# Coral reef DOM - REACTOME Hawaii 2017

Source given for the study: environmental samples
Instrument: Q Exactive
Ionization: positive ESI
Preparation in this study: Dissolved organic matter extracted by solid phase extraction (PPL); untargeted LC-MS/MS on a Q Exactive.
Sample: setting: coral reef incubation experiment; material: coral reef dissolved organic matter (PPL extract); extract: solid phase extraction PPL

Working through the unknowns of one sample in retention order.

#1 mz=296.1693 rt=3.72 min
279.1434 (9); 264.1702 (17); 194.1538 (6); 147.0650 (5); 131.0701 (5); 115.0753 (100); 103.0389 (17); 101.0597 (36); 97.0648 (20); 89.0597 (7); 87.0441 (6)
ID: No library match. No formula scored well. Small ions: 147.0650 C6H11O4+, 115.0753 C6H11O2+, 103.0389 C4H7O3+, 101.0597 C5H9O2+, 97.0648 C6H9O+, 89.0597 C4H9O2+, 87.0441 C4H7O2+.

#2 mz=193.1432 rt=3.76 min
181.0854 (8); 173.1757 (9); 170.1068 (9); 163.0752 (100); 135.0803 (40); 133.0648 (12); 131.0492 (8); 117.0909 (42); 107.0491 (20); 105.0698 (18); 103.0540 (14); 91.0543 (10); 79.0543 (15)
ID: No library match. No formula scored well. Small ions: 117.0909 C6H13O2+.

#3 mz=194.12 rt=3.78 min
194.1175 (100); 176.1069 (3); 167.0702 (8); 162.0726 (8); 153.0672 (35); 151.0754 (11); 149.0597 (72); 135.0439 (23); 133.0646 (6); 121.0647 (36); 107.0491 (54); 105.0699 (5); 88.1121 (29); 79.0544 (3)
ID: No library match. No formula scored well. Small ions: 88.1121 C5H14N+.

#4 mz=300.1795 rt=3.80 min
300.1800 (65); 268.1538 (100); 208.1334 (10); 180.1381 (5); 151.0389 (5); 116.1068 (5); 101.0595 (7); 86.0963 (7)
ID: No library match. No formula scored well. Small ions: 101.0595 C5H9O2+, 86.0963 C5H12N+.

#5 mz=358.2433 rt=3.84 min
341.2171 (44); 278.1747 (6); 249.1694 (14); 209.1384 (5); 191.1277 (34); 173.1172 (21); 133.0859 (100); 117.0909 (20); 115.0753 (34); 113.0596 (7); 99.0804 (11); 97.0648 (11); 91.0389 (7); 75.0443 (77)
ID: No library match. No formula scored well. Small ions: 133.0859 C6H13O3+, 117.0909 C6H13O2+, 115.0753 C6H11O2+, 113.0596 C6H9O2+, 99.0804 C6H11O+, 97.0648 C6H9O+, 91.0389 C3H7O3+, 75.0443 C3H7O2+. Often a marker: 133.0859 (polyethylene glycol unit); isomers are possible.

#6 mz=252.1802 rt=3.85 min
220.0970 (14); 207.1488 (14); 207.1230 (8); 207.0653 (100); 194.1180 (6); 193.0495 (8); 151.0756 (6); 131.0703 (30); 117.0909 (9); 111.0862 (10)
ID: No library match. No formula scored well. Small ions: 117.0909 C6H13O2+.

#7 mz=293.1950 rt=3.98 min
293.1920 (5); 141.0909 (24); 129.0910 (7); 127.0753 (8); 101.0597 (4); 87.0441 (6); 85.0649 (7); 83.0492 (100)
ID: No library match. No formula scored well. Small ions: 129.0910 C7H13O2+, 87.0441 C4H7O2+, 85.0649 C5H9O+, 83.0492 C5H7O+.

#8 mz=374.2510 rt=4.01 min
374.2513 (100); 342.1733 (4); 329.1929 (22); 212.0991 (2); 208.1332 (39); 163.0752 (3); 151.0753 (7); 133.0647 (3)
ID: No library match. No formula scored well.

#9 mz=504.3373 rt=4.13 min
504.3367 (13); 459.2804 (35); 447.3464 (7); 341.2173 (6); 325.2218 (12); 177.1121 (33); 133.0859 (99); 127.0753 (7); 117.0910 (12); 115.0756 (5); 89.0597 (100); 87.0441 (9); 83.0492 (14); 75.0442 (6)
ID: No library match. No formula scored well. Small ions: 133.0859 C6H13O3+, 127.0753 C7H11O2+, 117.0910 C6H13O2+, 115.0756 C6H11O2+, 89.0597 C4H9O2+, 87.0441 C4H7O2+, 83.0492 C5H7O+, 75.0442 C3H7O2+. Often a marker: 133.0859 (polyethylene glycol unit), 89.0597 (polyethylene glycol unit); isomers are possible.

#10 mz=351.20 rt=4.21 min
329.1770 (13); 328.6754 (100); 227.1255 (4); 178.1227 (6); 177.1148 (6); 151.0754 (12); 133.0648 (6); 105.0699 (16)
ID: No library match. No formula scored well. Small ions: 151.0754 C9H11O2+, 105.0699 C8H9+.

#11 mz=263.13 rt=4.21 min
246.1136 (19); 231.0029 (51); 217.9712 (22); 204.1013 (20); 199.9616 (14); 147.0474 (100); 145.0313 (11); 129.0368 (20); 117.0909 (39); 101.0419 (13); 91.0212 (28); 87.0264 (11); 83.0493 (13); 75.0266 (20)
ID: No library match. No formula scored well. Small ions: 117.0909 C6H13O2+, 83.0493 C5H7O+.

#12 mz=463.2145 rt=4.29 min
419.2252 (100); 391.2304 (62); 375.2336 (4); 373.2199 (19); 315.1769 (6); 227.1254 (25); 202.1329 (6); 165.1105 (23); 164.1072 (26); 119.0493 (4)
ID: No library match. No formula scored well. Small ions: 164.1072 C10H14NO+.

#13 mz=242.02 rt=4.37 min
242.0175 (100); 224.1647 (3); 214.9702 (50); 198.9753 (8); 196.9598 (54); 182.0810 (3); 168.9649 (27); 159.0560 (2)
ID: Reads as inorganic or metal-containing ion.

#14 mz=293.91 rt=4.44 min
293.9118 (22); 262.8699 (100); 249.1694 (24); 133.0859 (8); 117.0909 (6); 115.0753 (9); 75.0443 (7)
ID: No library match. No formula scored well. Small ions: 75.0443 C3H7O2+.

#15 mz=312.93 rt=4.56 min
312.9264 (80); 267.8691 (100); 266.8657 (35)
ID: Reads as inorganic or metal-containing ion.

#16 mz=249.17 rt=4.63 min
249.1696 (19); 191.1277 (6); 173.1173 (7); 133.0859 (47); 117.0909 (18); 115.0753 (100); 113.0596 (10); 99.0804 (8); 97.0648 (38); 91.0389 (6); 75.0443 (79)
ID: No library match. No formula scored well. Small ions: 173.1173 C9H17O3+, 133.0859 C6H13O3+, 117.0909 C6H13O2+, 115.0753 C6H11O2+, 99.0804 C6H11O+, 91.0389 C3H7O3+, 75.0443 C3H7O2+. Often a marker: 133.0859 (polyethylene glycol unit); isomers are possible.

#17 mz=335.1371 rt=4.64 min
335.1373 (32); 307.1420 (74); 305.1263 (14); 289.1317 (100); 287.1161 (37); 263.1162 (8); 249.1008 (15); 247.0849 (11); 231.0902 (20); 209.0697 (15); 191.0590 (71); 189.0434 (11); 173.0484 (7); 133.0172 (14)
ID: Reads as metal adduct ion.

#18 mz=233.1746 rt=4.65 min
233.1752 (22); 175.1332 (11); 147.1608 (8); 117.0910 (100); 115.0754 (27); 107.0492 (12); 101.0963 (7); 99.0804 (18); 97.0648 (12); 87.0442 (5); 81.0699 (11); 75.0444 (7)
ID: Possibly a dimer of the ion at 117.0910. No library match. No formula scored well. Small ions: 117.0910 C6H13O2+, 115.0754 C6H11O2+, 101.0963 C6H13O+, 99.0804 C6H11O+, 75.0444 C3H7O2+.

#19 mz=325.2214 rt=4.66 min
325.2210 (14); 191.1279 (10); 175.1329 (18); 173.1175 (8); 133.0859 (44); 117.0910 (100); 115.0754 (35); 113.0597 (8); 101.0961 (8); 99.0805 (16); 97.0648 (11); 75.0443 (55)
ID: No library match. No formula scored well. Small ions: 133.0859 C6H13O3+, 117.0910 C6H13O2+, 115.0754 C6H11O2+, 113.0597 C6H9O2+, 101.0961 C6H13O+, 99.0805 C6H11O+, 97.0648 C6H9O+, 75.0443 C3H7O2+. Often a marker: 133.0859 (polyethylene glycol unit); isomers are possible.

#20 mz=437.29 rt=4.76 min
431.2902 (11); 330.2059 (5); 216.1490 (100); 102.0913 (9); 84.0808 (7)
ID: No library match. No formula scored well. Small ions: 102.0913 C5H12NO+, 84.0808 C5H10N+.

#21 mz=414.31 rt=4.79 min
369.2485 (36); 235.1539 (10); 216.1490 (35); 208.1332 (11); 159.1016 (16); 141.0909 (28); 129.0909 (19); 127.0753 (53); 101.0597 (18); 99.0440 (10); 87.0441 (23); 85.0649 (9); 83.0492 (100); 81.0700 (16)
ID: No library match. No formula scored well. Small ions: 159.1016 C8H15O3+, 141.0909 C8H13O2+, 129.0909 C7H13O2+, 127.0753 C7H11O2+, 101.0597 C5H9O2+, 99.0440 C5H7O2+, 87.0441 C4H7O2+, 85.0649 C5H9O+, 83.0492 C5H7O+, 81.0700 C6H9+.

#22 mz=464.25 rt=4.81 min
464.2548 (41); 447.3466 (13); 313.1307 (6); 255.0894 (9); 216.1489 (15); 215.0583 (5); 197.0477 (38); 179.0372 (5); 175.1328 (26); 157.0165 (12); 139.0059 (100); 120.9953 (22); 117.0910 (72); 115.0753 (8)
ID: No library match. No formula scored well. Small ions: 117.0910 C6H13O2+, 115.0753 C6H11O2+.

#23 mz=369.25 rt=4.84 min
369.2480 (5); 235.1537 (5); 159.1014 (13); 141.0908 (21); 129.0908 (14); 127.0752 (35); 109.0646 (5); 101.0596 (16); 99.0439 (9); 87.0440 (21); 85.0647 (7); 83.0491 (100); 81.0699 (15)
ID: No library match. No formula scored well. Small ions: 159.1014 C8H15O3+, 141.0908 C8H13O2+, 129.0908 C7H13O2+, 127.0752 C7H11O2+, 101.0596 C5H9O2+, 99.0439 C5H7O2+, 87.0440 C4H7O2+, 85.0647 C5H9O+, 83.0491 C5H7O+, 81.0699 C6H9+.

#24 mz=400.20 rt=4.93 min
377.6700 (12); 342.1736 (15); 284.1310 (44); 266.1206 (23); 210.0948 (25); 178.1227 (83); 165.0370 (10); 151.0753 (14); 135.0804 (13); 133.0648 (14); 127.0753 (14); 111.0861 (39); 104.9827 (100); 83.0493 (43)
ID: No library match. No formula scored well. Small ions: 151.0753 C9H11O2+, 135.0804 C9H11O+, 127.0753 C7H11O2+, 83.0493 C5H7O+.

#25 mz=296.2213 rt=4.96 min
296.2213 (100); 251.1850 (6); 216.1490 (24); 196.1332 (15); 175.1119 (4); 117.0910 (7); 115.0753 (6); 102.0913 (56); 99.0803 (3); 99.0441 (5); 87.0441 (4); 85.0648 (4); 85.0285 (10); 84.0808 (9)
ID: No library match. No formula scored well. Small ions: 117.0910 C6H13O2+, 115.0753 C6H11O2+, 102.0913 C5H12NO+, 99.0803 C6H11O+, 99.0441 C5H7O2+, 87.0441 C4H7O2+, 85.0648 C5H9O+, 85.0285 C4H5O2+, 84.0808 C5H10N+. Often a marker: 84.0808 (lysine or pipecolate immonium); isomers are possible.

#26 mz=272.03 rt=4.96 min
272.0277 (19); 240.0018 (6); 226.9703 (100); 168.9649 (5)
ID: Reads as inorganic or metal-containing ion.

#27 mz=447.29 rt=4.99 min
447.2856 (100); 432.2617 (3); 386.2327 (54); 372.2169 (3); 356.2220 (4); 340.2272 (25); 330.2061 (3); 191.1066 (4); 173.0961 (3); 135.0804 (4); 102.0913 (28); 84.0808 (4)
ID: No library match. No formula scored well. Small ions: 135.0804 C9H11O+, 102.0913 C5H12NO+, 84.0808 C5H10N+.

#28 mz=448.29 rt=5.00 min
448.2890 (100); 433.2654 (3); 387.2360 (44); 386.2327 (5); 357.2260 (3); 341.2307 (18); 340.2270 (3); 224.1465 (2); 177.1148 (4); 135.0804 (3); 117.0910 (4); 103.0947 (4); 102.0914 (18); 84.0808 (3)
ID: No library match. No formula scored well. Small ions: 135.0804 C9H11O+, 117.0910 C6H13O2+, 102.0914 C5H12NO+, 84.0808 C5H10N+.

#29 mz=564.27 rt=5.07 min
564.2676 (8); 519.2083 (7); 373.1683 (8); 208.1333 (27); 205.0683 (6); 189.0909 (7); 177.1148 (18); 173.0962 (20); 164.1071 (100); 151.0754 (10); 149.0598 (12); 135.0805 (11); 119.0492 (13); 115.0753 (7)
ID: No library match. No formula scored well. Small ions: 164.1071 C10H14NO+, 151.0754 C9H11O2+, 135.0805 C9H11O+, 115.0753 C6H11O2+.
